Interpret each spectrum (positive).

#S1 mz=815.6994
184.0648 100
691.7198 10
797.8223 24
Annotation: Probably SM 42:1;O2, C47H96N2O6P, as [M]+. Elutes at 1443 s.

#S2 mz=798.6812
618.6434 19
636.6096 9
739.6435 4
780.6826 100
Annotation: The ion is C47H92NO8+. This scan alone may not settle the call. Elutes at 1442 s.

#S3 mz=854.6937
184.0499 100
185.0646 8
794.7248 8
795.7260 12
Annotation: Ion formula probably C50H97NO7P+. This scan alone may not settle the call. Elutes at 1442 s.

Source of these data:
Organism: Homo sapiens
Acquired on: LTQ Velos ETD
Study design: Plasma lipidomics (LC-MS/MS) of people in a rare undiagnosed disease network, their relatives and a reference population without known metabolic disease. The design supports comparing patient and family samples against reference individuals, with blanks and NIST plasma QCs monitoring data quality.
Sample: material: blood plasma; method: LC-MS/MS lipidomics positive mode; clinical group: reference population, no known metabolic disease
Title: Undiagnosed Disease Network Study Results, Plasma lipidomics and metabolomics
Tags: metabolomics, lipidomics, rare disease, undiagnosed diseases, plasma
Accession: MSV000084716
